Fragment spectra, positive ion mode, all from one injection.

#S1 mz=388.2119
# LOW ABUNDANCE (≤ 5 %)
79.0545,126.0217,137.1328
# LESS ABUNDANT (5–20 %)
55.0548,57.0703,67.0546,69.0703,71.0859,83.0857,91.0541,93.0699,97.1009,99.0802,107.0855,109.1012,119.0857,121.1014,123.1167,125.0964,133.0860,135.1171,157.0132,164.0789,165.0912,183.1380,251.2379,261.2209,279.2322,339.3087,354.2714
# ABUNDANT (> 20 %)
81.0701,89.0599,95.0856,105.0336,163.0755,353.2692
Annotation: Tentative composition C22H30NO5+. Confidence 0.55. Elutes at 252 s.
Peak formulas, by exact mass: 183.1380 C11H19O2+ | 165.0912 C10H13O2+ | 163.0755 C10H11O2+ | 157.0132 C6H5O5+ | 137.1328 C10H17+ | 135.1171 C10H15+ | 125.0964 C8H13O+ | 123.1167 C9H15+ | 121.1014 C9H13+ | 119.0857 C9H11+ | 109.1012 C8H13+ | 107.0855 C8H11+ | 105.0336 C7H5O+ | 99.0802 C6H11O+ | 97.1009 C7H13+ | 95.0856 C7H11+ | 93.0699 C7H9+ | 91.0541 C7H7+ | 83.0857 C6H11+ | 81.0701 C6H9+ | 79.0545 C6H7+ | 71.0859 C5H11+ | 69.0703 C5H9+ | 67.0546 C5H7+ | 57.0703 C4H9+ | 55.0548 C4H7+

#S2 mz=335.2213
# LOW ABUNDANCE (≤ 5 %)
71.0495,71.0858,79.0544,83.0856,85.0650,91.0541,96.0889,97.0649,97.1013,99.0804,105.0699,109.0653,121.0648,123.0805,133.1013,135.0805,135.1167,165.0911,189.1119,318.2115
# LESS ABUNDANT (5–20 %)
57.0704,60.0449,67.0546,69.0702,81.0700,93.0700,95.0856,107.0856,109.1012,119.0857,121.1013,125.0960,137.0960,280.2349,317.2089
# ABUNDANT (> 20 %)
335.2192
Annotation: Tentative composition C18H32NaO4+. Confidence 0.90. Elutes at 201 s.
Peak formulas, by exact mass: 335.2192 C18H32NaO4+ (precursor) | 317.2089 C18H30NaO3+ (loss of H2O) | 189.1119 C9H17O4+ | 165.0911 C10H13O2+ | 137.0960 C9H13O+ | 135.1167 C10H15+ | 135.0805 C9H11O+ | 133.1013 C10H13+ | 125.0960 C8H13O+ | 123.0805 C8H11O+ | 121.1013 C9H13+ | 121.0648 C8H9O+ | 119.0857 C9H11+ | 109.1012 C8H13+ | 109.0653 C7H9O+ | 107.0856 C8H11+ | 105.0699 C8H9+ | 99.0804 C6H11O+ | 97.1013 C7H13+ | 97.0649 C6H9O+ | 95.0856 C7H11+ | 93.0700 C7H9+ | 91.0541 C7H7+ | 85.0650 C5H9O+ | 83.0856 C6H11+ | 81.0700 C6H9+ | 79.0544 C6H7+ | 71.0858 C5H11+ | 71.0495 C4H7O+ | 69.0702 C5H9+ | 67.0546 C5H7+ | 57.0704 C4H9+

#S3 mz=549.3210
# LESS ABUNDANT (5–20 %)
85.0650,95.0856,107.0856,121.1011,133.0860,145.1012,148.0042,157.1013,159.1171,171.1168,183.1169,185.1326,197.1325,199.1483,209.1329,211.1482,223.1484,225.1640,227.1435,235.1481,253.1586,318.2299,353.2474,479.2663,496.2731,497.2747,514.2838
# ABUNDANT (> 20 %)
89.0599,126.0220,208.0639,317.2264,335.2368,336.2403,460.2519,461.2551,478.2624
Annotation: Tentative composition C26H49N2O8S+. This ion alone may not settle the call. Confidence 0.52. Elutes at 137 s.
Peak formulas, by exact mass: 514.2838 C26H44NO7S+ (loss of H2O + NH3) | 496.2731 C26H42NO6S+ (loss of 2 H2O + NH3) | 478.2624 C26H40NO5S+ (loss of H9NO3) | 460.2519 C26H38NO4S+ (loss of H11NO4) | 317.2264 C16H33N2O2S+ | 227.1435 C16H19O+ | 225.1640 C17H21+ | 211.1482 C16H19+ | 208.0639 C7H14NO4S+ | 199.1483 C15H19+ | 197.1325 C15H17+ | 185.1326 C14H17+ | 183.1169 C14H15+ | 171.1168 C13H15+ | 159.1171 C12H15+ | 157.1013 C12H13+ | 145.1012 C11H13+ | 133.0860 C6H13O3+ | 126.0220 C2H8NO3S+ | 121.1011 C9H13+ | 107.0856 C8H11+ | 95.0856 C7H11+ | 89.0599 C4H9O2+ | 85.0650 C5H9O+

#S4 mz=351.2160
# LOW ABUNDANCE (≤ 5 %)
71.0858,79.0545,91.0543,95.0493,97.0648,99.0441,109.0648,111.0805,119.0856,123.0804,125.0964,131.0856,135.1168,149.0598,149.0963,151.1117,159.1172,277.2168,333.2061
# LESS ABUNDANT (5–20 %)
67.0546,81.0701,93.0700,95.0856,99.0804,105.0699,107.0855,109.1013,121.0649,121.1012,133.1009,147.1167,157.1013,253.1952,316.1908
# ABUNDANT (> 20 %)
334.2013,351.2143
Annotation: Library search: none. No confident formula. Neutral losses: H2O to 333.2061, C2H2O3 to 277.2168. Low-mass fragments fit 159.1172 C12H15+, 157.1013 C12H13+, 149.0963 C10H13O+, 147.1167 C11H15+, 135.1168 C10H15+, 133.1009 C10H13+, 131.0856 C10H11+, 125.0964 C8H13O+, 121.1012 C9H13+, 121.0649 C8H9O+, 119.0856 C9H11+, 111.0805 C7H11O+, 109.1013 C8H13+, 107.0855 C8H11+, 105.0699 C8H9+, 95.0856 C7H11+, 95.0493 C6H7O+, 93.0700 C7H9+, 91.0543 C7H7+, 81.0701 C6H9+, 79.0545 C6H7+, 71.0858 C5H11+, 67.0546 C5H7+. Possible markers: 91.0543 (benzyl or tropylium). Elutes at 169 s.

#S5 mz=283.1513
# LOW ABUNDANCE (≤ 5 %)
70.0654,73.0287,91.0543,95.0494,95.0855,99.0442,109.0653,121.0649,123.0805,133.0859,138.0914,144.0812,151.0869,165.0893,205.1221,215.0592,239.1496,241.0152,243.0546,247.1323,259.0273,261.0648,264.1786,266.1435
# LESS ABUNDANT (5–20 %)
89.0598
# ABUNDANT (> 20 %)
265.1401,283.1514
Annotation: Ion C13H24NaO5+, likely [M+Na]+ of C13H24O5; structure open. This scan alone may not settle the call. Confidence 0.71. Elutes at 111 s.
Peak formulas, by exact mass: 283.1514 C13H24NaO5+ (precursor) | 265.1401 C13H22NaO4+ (loss of H2O) | 133.0859 C6H13O3+ | 123.0805 C8H11O+ | 121.0649 C8H9O+ | 99.0442 C5H7O2+ | 95.0494 C6H7O+ | 89.0598 C4H9O2+

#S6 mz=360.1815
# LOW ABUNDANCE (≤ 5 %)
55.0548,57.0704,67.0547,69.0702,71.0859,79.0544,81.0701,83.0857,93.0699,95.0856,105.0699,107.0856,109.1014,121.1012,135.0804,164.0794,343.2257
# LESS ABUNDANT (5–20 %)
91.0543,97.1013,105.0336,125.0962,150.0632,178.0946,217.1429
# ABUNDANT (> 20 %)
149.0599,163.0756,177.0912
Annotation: Ion C20H26NO5+, likely [M+NH4]+ of C20H22O5; structure open. Confidence 0.87. Elutes at 242 s.
Candidates for C20H22O5 [M+NH4]+, with the chance of each: 5% Di(propylene glycol) dibenzoate, CC(COCC(C)OC(=O)c1ccccc1)OC(=O)c1ccccc1 | 5% O=C(CCc1ccccc1)OCCOCCOC(=O)c1ccccc1 (in silico) | 90% something else
Peak formulas, by exact mass: 217.1429 C11H21O4+ | 177.0912 C11H13O2+ | 163.0756 C10H11O2+ | 149.0599 C9H9O2+ | 125.0962 C8H13O+ | 105.0336 C7H5O+ | 97.1013 C7H13+ | 95.0856 C7H11+ | 91.0543 C7H7+ | 81.0701 C6H9+

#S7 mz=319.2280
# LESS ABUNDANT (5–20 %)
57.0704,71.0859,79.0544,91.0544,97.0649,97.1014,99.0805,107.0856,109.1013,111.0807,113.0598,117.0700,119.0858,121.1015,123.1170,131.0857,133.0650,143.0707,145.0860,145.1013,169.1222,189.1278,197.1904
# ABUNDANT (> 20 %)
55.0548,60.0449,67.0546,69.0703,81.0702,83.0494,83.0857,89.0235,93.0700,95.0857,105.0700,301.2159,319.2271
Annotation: Ion formula C20H31O3+; adduct and structure open. Confidence 1.00. Elutes at 227 s.
Candidates, with the chance of each: 20% alprostadil, CCCCCC(O)C=CC1C(O)CC(=O)C1CCCCCCC(=O)O as [M+H-2H2O]+ | 5% Prostaglandin A1, CCCCCC(O)C=CC1C=CC(=O)C1CCCCCCC(=O)O as [M+H-H2O]+ | 75% something else
Peak formulas, by exact mass: 319.2271 C20H31O3+ (precursor) | 301.2159 C20H29O2+ (loss of H2O) | 197.1904 C13H25O+ | 189.1278 C13H17O+ | 169.1222 C10H17O2+ | 145.1013 C11H13+ | 145.0860 C7H13O3+ | 143.0707 C7H11O3+ | 133.0650 C9H9O+ | 131.0857 C10H11+ | 123.1170 C9H15+ | 121.1015 C9H13+ | 119.0858 C9H11+ | 117.0700 C9H9+ | 113.0598 C6H9O2+ | 111.0807 C7H11O+ | 109.1013 C8H13+ | 107.0856 C8H11+ | 105.0700 C8H9+ | 99.0805 C6H11O+ | 97.1014 C7H13+ | 97.0649 C6H9O+ | 95.0857 C7H11+ | 93.0700 C7H9+ | 91.0544 C7H7+ | 89.0235 C3H5O3+ | 83.0857 C6H11+ | 83.0494 C5H7O+ | 81.0702 C6H9+ | 79.0544 C6H7+ | 71.0859 C5H11+ | 69.0703 C5H9+ | 67.0546 C5H7+ | 57.0704 C4H9+ | 55.0548 C4H7+

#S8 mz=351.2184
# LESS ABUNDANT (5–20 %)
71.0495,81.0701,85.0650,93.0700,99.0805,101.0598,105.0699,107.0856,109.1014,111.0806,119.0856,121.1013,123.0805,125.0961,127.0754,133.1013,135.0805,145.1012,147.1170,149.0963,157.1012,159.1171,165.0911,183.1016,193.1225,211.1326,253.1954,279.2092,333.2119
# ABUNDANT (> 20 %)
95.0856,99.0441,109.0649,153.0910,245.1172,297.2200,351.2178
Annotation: Ion formula C20H31O5+; adduct and structure open. This scan alone may not settle the call. Confidence 0.95. Elutes at 158 s.
Peak formulas, by exact mass: 351.2178 C20H31O5+ (precursor) | 253.1954 C19H25+ (loss of CH6O5) | 211.1326 C12H19O3+ | 193.1225 C12H17O2+ | 183.1016 C10H15O3+ | 165.0911 C10H13O2+ | 159.1171 C12H15+ | 157.1012 C12H13+ | 153.0910 C9H13O2+ | 149.0963 C10H13O+ | 147.1170 C11H15+ | 145.1012 C11H13+ | 135.0805 C9H11O+ | 133.1013 C10H13+ | 127.0754 C7H11O2+ | 125.0961 C8H13O+ | 123.0805 C8H11O+ | 121.1013 C9H13+ | 119.0856 C9H11+ | 111.0806 C7H11O+ | 109.1014 C8H13+ | 109.0649 C7H9O+ | 107.0856 C8H11+ | 105.0699 C8H9+ | 101.0598 C5H9O2+ | 99.0805 C6H11O+ | 99.0441 C5H7O2+ | 95.0856 C7H11+ | 93.0700 C7H9+ | 85.0650 C5H9O+ | 81.0701 C6H9+ | 71.0495 C4H7O+

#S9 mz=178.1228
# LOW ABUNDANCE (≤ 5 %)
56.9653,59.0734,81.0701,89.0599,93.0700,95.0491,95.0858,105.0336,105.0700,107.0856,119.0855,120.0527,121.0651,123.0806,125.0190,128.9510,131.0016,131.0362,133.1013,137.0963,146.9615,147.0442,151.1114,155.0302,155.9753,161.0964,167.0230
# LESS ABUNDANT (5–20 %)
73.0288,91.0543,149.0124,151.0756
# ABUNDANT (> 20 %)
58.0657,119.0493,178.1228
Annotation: Tentatively trimethyl(phenacyl)azanium, C[N+](C)(C)CC(=O)c1ccccc1 or a related isomer (C11H16NO, [M]+). Confidence 0.51. Elutes at 106 s.
Candidates for C11H16NO [M]+, with the chance of each: 50% trimethyl(phenacyl)azanium, C[N+](C)(C)CC(=O)c1ccccc1 | 50% something else
Peak formulas, by exact mass: 178.1228 C11H16NO+ (precursor) | 133.1013 C10H13+ (loss of CH3NO) | 121.0651 C8H9O+ (loss of C3H7N) | 119.0493 C8H7O+ (loss of C3H9N) | 91.0543 C7H7+ (loss of C4H9NO) | 58.0657 C3H8N+

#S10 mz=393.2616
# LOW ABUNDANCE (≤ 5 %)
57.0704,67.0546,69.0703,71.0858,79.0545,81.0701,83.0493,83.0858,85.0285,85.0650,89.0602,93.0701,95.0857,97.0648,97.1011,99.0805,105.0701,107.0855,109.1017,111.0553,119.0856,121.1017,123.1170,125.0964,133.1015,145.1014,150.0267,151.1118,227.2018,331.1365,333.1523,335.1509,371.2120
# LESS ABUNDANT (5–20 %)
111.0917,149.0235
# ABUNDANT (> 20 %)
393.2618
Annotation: Tentative composition C21H38NaO5+. This scan alone may not settle the call. Elutes at 248 s.

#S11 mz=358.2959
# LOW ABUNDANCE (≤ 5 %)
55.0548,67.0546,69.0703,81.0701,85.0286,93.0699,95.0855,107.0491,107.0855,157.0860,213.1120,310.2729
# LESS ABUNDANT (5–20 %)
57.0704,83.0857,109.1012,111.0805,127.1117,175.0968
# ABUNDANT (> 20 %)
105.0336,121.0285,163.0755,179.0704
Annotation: Tentative composition C20H40NO4+. This scan alone may not settle the call. Confidence 0.72. Elutes at 225 s.
Peak formulas, by exact mass: 175.0968 C8H15O4+ | 163.0755 C10H11O2+ | 127.1117 C8H15O+ | 121.0285 C7H5O2+ | 111.0805 C7H11O+ | 109.1012 C8H13+ | 105.0336 C7H5O+ | 85.0286 C4H5O2+ | 83.0857 C6H11+ | 57.0704 C4H9+

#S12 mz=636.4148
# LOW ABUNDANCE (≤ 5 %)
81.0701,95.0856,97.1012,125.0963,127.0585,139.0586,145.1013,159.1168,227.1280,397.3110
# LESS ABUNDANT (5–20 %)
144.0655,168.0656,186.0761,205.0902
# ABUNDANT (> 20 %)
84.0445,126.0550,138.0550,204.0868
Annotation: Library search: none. No confident formula. Low-mass fragments fit 144.0655 C6H10NO3+, 84.0445 C4H6NO+. Possible markers: 84.0445 (glutamate or glutamine fragment). Elutes at 200 s.

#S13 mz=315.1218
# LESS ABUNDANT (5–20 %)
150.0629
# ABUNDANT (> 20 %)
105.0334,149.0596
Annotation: [M+H]+ of C18H18O5, probably Diethylene glycol dibenzoate, O=C(OCCOCCOC(=O)c1ccccc1)c1ccccc1. Confidence 0.84. Elutes at 230 s.
Candidates for C18H18O5 [M+H]+, with the chance of each: 84% Diethylene glycol dibenzoate, O=C(OCCOCCOC(=O)c1ccccc1)c1ccccc1 | 16% something else
Peak formulas, by exact mass: 149.0596 C9H9O2+ (piece *CCOC(=O)c1ccccc1) | 105.0334 C7H5O+ benzoyl

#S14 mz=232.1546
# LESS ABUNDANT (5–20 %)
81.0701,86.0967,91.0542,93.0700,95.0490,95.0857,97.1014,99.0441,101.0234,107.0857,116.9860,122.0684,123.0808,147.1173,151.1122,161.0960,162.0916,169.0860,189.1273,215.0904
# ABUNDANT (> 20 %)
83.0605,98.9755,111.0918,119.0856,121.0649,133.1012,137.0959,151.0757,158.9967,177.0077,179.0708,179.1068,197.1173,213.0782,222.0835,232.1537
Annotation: Ion C11H22NO4+, likely [M+NH4]+ of C11H18O4; structure open. This scan alone may not settle the call. Confidence 0.85. Elutes at 105 s.
Peak formulas, by exact mass: 232.1537 C11H22NO4+ (precursor) | 197.1173 C11H17O3+ (loss of H2O + NH3) | 179.1068 C11H15O2+ (loss of 2 H2O + NH3) | 169.0860 C9H13O3+ (loss of C2H9NO) | 162.0916 C10H12NO+ (loss of CH10O3) | 161.0960 C11H13O+ (loss of H9NO3) | 151.1122 C10H15O+ (loss of CH7NO3) | 151.0757 C9H11O2+ (loss of C2H11NO2) | 137.0959 C9H13O+ (loss of C2H9NO3) | 133.1012 C10H13+ (loss of CH9NO4) | 123.0808 C8H11O+ | 121.0649 C8H9O+ | 119.0856 C9H11+ | 107.0857 C8H11+ | 101.0234 C4H5O3+ | 99.0441 C5H7O2+ | 97.1014 C7H13+ | 95.0857 C7H11+ | 95.0490 C6H7O+ | 93.0700 C7H9+ | 91.0542 C7H7+ | 81.0701 C6H9+

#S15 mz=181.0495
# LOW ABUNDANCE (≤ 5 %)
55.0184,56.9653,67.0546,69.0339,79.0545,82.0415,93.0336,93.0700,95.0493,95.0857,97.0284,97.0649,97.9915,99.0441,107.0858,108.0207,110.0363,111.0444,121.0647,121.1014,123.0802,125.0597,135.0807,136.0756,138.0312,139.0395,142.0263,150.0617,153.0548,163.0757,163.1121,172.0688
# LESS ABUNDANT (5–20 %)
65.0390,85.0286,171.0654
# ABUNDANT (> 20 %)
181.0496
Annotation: [M+H-H2O]+ of C9H10O5; best candidate, uncertain: Syringic acid, COc1cc(C(=O)O)cc(OC)c1O. Confidence 0.57. Elutes at 127 s.
Candidates for C9H10O5 [M+H-H2O]+, with the chance of each: 57% Syringic acid, COc1cc(C(=O)O)cc(OC)c1O | 5% 3-Hydroxy-4,5-dimethoxybenzoic acid, COc1cc(C(=O)O)cc(O)c1OC | 38% something else
Peak formulas, by exact mass: 181.0496 C9H9O4+ (precursor) | 153.0548 C8H9O3+ (loss of CO) | 142.0263 C6H6O4+• | 139.0395 C7H7O3+ (loss of C2H2O) | 138.0312 C7H6O3+• | 125.0597 C7H9O2+ (loss of C2O2) | 111.0444 C6H7O2+ (loss of C3H2O2) | 110.0363 C6H6O2+• | 97.0649 C6H9O+ (loss of C3O3) | 95.0493 C6H7O+ (loss of C3H2O3) | 93.0700 C7H9+ (loss of C2O4) | 93.0336 C6H5O+ (loss of C3H4O3) | 85.0286 C4H5O2+ (loss of C5H4O2) | 79.0545 C6H7+ | 69.0339 C4H5O+ | 67.0546 C5H7+ | 65.0390 C5H5+ | 55.0184 C3H3O+

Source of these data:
Sample origin: Homo sapiens
Mass spectrometer: Q Exactive
This injection: material: feces; time: day 6; method: C18 reverse phase, positive ESI, Q Exactive; extract: ethanol-water (9:1)
